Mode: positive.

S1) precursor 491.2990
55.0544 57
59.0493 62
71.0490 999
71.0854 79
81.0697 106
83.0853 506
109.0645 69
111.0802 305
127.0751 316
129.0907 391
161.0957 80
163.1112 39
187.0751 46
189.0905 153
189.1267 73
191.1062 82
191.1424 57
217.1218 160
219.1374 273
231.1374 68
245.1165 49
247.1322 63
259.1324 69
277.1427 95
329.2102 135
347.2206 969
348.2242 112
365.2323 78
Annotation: Best ion formula, uncertain: C28H43O7+. (p = 0.81). Retention time: 286 s.
Peak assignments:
- m/z 365.2323 C21H33O5+
- m/z 347.2206 C21H31O4+
- m/z 329.2102 C21H29O3+
- m/z 277.1427 C16H21O4+
- m/z 259.1324 C16H19O3+
- m/z 247.1322 C15H19O3+
- m/z 245.1165 C15H17O3+
- m/z 231.1374 C15H19O2+
- m/z 219.1374 C14H19O2+
- m/z 217.1218 C14H17O2+
- m/z 191.1424 C13H19O+
- m/z 191.1062 C12H15O2+
- m/z 189.1267 C13H17O+
- m/z 189.0905 C12H13O2+
- m/z 187.0751 C12H11O2+
- m/z 161.0957 C11H13O+
- m/z 129.0907 C7H13O2+
- m/z 127.0751 C7H11O2+
- m/z 111.0802 C7H11O+
- m/z 109.0645 C7H9O+
- m/z 83.0853 C6H11+
- m/z 81.0697 C6H9+
- m/z 71.0854 C5H11+
- m/z 71.0490 C4H7O+
- m/z 59.0493 C3H7O+
- m/z 55.0544 C4H7+

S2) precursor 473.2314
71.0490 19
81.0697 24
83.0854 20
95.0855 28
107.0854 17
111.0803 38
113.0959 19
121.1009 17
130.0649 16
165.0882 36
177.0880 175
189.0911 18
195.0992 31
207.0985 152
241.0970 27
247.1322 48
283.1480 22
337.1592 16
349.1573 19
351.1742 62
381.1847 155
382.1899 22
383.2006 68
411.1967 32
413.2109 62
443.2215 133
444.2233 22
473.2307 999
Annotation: Best ion formula, uncertain: C17H34N6NaO8+. (p = 0.67). Retention time: 279 s.
Peak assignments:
- m/z 473.2307 C17H34N6NaO8+ (precursor)
- m/z 443.2215 C16H32N6NaO7+ (loss of CH2O)
- m/z 413.2109 C15H30N6NaO6+ (loss of C2H4O2)
- m/z 383.2006 C14H28N6NaO5+ (loss of C3H6O3)
- m/z 381.1847 C14H26N6NaO5+ (loss of C3H8O3)
- m/z 349.1573 C12H26N2NaO8+
- m/z 283.1480 C9H20N6NaO3+
- m/z 241.0970 C14H13N2O2+
- m/z 189.0911 C12H13O2+
- m/z 130.0649 C9H8N+
- m/z 121.1009 C9H13+
- m/z 113.0959 C7H13O+
- m/z 111.0803 C7H11O+
- m/z 107.0854 C8H11+
- m/z 95.0855 C7H11+
- m/z 83.0854 C6H11+
- m/z 81.0697 C6H9+
- m/z 71.0490 C4H7O+

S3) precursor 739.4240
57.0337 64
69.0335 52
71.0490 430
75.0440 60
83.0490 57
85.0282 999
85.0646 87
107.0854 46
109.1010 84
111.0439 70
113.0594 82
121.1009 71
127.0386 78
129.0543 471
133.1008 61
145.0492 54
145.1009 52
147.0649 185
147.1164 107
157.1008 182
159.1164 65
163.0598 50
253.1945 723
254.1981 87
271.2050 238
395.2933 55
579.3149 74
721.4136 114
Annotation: [M+H]+ of C39H62O13; a weak lead is CC1OC(OC2C(OC3CCC4(C)C(=CCC5C4CCC4(C)C5CC5OC6(CCC(CO)CO6)C(C)C54)C3)OC(CO)C(O)C2O)C(O)C(O)C1O or something close to it. (p = 0.52). Retention time: 279 s.
Peak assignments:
- m/z 721.4136 C39H61O12+ (loss of H2O)
- m/z 579.3149 C31H47O10+
- m/z 395.2933 C27H39O2+
- m/z 271.2050 C19H27O+
- m/z 253.1945 C19H25+
- m/z 163.0598 C6H11O5+
- m/z 159.1164 C12H15+
- m/z 157.1008 C12H13+
- m/z 147.1164 C11H15+
- m/z 147.0649 C6H11O4+
- m/z 145.1009 C11H13+
- m/z 145.0492 C6H9O4+
- m/z 133.1008 C10H13+
- m/z 129.0543 C6H9O3+
- m/z 127.0386 C6H7O3+
- m/z 121.1009 C9H13+
- m/z 113.0594 C6H9O2+
- m/z 111.0439 C6H7O2+
- m/z 109.1010 C8H13+
- m/z 107.0854 C8H11+
- m/z 85.0646 C5H9O+
- m/z 85.0282 C4H5O2+
- m/z 83.0490 C5H7O+
- m/z 75.0440 C3H7O2+
- m/z 71.0490 C4H7O+
- m/z 69.0335 C4H5O+
- m/z 57.0337 C3H5O+

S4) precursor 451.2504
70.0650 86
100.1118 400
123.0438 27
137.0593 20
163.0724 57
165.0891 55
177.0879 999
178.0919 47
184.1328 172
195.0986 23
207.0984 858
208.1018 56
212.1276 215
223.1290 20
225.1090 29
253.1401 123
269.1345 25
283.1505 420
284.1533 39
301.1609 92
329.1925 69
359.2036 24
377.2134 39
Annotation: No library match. Formula: undetermined. Small ions: 100.1118 C6H14N+, 70.0650 C4H8N+. Retention time: 281 s.

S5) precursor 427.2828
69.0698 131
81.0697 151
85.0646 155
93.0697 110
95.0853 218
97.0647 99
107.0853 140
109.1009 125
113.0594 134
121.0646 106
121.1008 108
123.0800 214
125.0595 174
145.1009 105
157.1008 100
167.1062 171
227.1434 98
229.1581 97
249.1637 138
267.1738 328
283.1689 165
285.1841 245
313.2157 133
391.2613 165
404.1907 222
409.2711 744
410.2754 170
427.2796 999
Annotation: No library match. Formula: undetermined. Mass differences fit 2 H2O to 391.2613. Small ions: 157.1008 C12H13+, 145.1009 C11H13+, 125.0595 C7H9O2+, 123.0800 C8H11O+, 121.1008 C9H13+, 121.0646 C8H9O+, 113.0594 C6H9O2+, 109.1009 C8H13+, 107.0853 C8H11+, 97.0647 C6H9O+, 95.0853 C7H11+, 93.0697 C7H9+, 85.0646 C5H9O+, 81.0697 C6H9+, 69.0698 C5H9+. Retention time: 286 s.

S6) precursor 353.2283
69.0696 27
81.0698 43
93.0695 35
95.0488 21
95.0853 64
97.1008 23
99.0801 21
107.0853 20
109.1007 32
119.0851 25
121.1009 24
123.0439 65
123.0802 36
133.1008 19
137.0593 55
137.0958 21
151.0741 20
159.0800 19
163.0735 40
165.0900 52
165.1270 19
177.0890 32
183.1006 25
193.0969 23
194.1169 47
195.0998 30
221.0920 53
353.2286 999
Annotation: Best ion formula, uncertain: C18H34NaO5+. A better scan would help confirm this. (p = 0.75). Retention time: 282 s.
Peak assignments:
- m/z 353.2286 C18H34NaO5+ (precursor)
- m/z 183.1006 C10H15O3+
- m/z 177.0890 C9H14NaO2+
- m/z 165.1270 C11H17O+
- m/z 165.0900 C10H13O2+
- m/z 163.0735 C8H12NaO2+
- m/z 159.0800 C11H11O+
- m/z 151.0741 C9H11O2+
- m/z 137.0958 C9H13O+
- m/z 137.0593 C8H9O2+
- m/z 133.1008 C10H13+
- m/z 123.0802 C8H11O+
- m/z 123.0439 C7H7O2+
- m/z 121.1009 C9H13+
- m/z 119.0851 C9H11+
- m/z 109.1007 C8H13+
- m/z 107.0853 C8H11+
- m/z 99.0801 C6H11O+
- m/z 97.1008 C7H13+
- m/z 95.0853 C7H11+
- m/z 95.0488 C6H7O+
- m/z 93.0695 C7H9+
- m/z 81.0698 C6H9+
- m/z 69.0696 C5H9+

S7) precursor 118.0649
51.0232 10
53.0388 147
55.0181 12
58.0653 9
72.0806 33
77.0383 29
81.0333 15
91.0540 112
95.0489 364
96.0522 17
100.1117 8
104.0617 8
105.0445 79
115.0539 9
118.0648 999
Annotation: Best ion formula, uncertain: C8H8N+. Retention time: 287 s.

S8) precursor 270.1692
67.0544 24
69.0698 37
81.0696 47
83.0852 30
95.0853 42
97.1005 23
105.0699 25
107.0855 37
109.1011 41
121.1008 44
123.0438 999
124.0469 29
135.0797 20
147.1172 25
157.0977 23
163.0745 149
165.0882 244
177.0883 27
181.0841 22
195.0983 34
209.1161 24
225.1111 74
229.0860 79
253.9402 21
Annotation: C14H24NO4+; most likely C14H20O4 as [M+NH4]+. No structure assigned. (p = 0.88). Retention time: 285 s.
Chance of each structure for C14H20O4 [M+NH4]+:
- 1-(3,4-dihydroxyphenyl)-5-hydroxyoctan-3-one, CCCC(O)CC(=O)CCc1ccc(O)c(O)c1, p=0.38
- other, p=0.62
Peak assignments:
- m/z 225.1111 C12H17O4+ (loss of C2H7N)
- m/z 123.0438 C7H7O2+
- m/z 121.1008 C9H13+
- m/z 109.1011 C8H13+
- m/z 95.0853 C7H11+
- m/z 81.0696 C6H9+

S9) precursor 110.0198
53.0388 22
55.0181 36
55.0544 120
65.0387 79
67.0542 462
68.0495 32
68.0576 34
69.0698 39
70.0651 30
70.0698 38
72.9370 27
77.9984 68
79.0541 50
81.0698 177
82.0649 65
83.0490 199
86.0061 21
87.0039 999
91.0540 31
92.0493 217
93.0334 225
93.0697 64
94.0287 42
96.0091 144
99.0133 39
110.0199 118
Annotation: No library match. Formula: undetermined. Small ions: 65.0387 C5H5+. Retention time: 301 s.

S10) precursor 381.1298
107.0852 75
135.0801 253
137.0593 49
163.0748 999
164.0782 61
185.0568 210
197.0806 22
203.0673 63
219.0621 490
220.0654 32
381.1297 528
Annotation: Best ion formula, uncertain: C20H22NaO6+. (p = 0.68). Retention time: 294 s.
Peak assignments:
- m/z 381.1297 C20H22NaO6+ (precursor)
- m/z 219.0621 C10H12NaO4+
- m/z 203.0673 C10H12NaO3+
- m/z 185.0568 C10H10NaO2+
- m/z 163.0748 C10H11O2+
- m/z 137.0593 C8H9O2+
- m/z 135.0801 C9H11O+
- m/z 107.0852 C8H11+

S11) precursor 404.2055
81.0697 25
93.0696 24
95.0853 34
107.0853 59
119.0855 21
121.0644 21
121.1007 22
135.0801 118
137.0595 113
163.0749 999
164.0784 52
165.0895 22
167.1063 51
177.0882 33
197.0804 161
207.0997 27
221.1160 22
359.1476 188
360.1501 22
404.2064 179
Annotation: C22H30NO6+; most likely C22H26O6 as [M+NH4]+. No structure assigned. (p = 0.74). Retention time: 295 s.
Peak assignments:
- m/z 404.2064 C22H30NO6+ (precursor)
- m/z 359.1476 C20H23O6+ (loss of C2H7N)
- m/z 197.0804 C10H13O4+
- m/z 167.1063 C10H15O2+
- m/z 163.0749 C10H11O2+
- m/z 137.0595 C8H9O2+
- m/z 135.0801 C9H11O+
- m/z 107.0853 C8H11+

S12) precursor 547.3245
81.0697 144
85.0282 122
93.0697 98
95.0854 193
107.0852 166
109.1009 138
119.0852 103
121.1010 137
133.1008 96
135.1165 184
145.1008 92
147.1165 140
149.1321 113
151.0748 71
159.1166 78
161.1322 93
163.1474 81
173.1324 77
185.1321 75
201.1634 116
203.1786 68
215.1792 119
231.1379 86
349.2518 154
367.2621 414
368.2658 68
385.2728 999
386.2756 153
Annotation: C31H47O8+; most likely C31H46O8 as [M+H]+. No structure assigned. (p = 0.85). Retention time: 296 s.
Peak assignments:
- m/z 385.2728 C25H37O3+
- m/z 367.2621 C25H35O2+
- m/z 349.2518 C25H33O+
- m/z 231.1379 C15H19O2+
- m/z 215.1792 C16H23+
- m/z 203.1786 C15H23+
- m/z 201.1634 C15H21+
- m/z 185.1321 C14H17+
- m/z 173.1324 C13H17+
- m/z 163.1474 C12H19+
- m/z 161.1322 C12H17+
- m/z 159.1166 C12H15+
- m/z 151.0748 C9H11O2+
- m/z 149.1321 C11H17+
- m/z 147.1165 C11H15+
- m/z 145.1008 C11H13+
- m/z 135.1165 C10H15+
- m/z 133.1008 C10H13+
- m/z 121.1010 C9H13+
- m/z 119.0852 C9H11+
- m/z 109.1009 C8H13+
- m/z 107.0852 C8H11+
- m/z 95.0854 C7H11+
- m/z 93.0697 C7H9+
- m/z 85.0282 C4H5O2+
- m/z 81.0697 C6H9+

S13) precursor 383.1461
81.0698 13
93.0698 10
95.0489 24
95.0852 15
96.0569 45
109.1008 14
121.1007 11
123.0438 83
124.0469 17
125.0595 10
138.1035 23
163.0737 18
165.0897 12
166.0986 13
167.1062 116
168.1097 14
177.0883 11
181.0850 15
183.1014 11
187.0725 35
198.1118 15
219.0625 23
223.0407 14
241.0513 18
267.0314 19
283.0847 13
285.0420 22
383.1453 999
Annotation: Best ion formula, uncertain: C20H24NaO6+. A better scan would help confirm this. (p = 0.65). Retention time: 287 s.
Peak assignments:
- m/z 383.1453 C20H24NaO6+ (precursor)
- m/z 219.0625 C10H12NaO4+
- m/z 187.0725 C10H12NaO2+
- m/z 183.1014 C10H15O3+
- m/z 181.0850 C10H13O3+
- m/z 177.0883 C9H14NaO2+
- m/z 167.1062 C10H15O2+
- m/z 166.0986 C10H14O2+•
- m/z 165.0897 C10H13O2+
- m/z 125.0595 C7H9O2+
- m/z 123.0438 C7H7O2+
- m/z 121.1007 C9H13+
- m/z 109.1008 C8H13+
- m/z 95.0852 C7H11+
- m/z 95.0489 C6H7O+
- m/z 93.0698 C7H9+
- m/z 81.0698 C6H9+

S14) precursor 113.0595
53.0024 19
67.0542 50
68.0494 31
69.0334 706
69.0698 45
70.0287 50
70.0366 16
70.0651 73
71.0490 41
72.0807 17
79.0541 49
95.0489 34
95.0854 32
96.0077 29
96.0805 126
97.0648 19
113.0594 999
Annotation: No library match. Formula: undetermined. Small ions: 79.0541 C6H7+, 71.0490 C4H7O+, 70.0287 C3H4NO+, 69.0698 C5H9+, 69.0334 C4H5O+, 67.0542 C5H7+. Retention time: 298 s.

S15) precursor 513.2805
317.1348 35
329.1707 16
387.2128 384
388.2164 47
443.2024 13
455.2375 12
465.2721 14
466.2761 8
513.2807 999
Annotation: C28H42NaO7+; most likely C28H42O7 as [M+Na]+. No structure assigned. (p = 0.78). Retention time: 284 s.
Peak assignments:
- m/z 513.2807 C28H42NaO7+ (precursor)
- m/z 387.2128 C21H32NaO5+
- m/z 329.1707 C18H26NaO4+
- m/z 317.1348 C16H22NaO5+

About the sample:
Source: Alternaria
Instrument: Q Exactive
Extract: ethyl acetate
Time: 3 weeks
Method: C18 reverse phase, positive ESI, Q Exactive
Material: fungal culture extract
Title: Chemical and Genetic Fungal Diversity
Tags: LCMS, ALTERNARIA
